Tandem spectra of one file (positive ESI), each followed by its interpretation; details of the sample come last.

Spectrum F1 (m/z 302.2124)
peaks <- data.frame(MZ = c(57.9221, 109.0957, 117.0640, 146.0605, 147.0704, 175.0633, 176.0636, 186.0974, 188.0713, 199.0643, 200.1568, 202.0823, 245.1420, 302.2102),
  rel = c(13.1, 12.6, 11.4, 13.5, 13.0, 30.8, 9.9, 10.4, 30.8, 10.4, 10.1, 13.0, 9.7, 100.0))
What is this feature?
Ion formula probably C19H28NO2+. Eluted at 582 s.

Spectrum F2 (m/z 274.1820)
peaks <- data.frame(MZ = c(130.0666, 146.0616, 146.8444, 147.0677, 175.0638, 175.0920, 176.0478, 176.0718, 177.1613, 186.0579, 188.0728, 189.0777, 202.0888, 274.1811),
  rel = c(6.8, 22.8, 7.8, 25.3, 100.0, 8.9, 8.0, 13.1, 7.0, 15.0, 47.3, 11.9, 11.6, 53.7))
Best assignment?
The ion is C17H24NO2+. A better scan would help confirm this. Eluted at 742 s.

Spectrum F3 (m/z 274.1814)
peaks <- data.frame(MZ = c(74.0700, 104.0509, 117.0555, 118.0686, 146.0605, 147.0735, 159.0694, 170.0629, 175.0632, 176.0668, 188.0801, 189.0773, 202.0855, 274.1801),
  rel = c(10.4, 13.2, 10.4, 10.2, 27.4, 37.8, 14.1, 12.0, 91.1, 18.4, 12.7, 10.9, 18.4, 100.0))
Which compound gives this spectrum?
Likely formula C17H23NO2 ([M+H]+, ion C17H24NO2+). Eluted at 772 s.
Chance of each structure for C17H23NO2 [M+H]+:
- 1-hydroxy-2-octylquinolin-4-one, CCCCCCCCc1cc(=O)c2ccccc2n1O: 9%
- 3-hydroxy-2-octyl-1H-quinolin-4-one, CCCCCCCCc1nc2ccccc2c(O)c1O (in silico): 5%
- none of these: 86%
Fragment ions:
- 146.0605 C9H8NO+ (C8H16O lost)
- 202.0855 C12H12NO2+ (C5H12 lost)
- 274.1801 C17H24NO2+ precursor

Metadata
Species named by the depositors: Homo sapiens
Instrument: maXis
Preparation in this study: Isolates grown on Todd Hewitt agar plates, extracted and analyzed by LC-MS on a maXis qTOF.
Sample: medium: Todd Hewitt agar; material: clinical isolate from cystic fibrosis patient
Dataset: CF Strains Todd Hewitt Agar
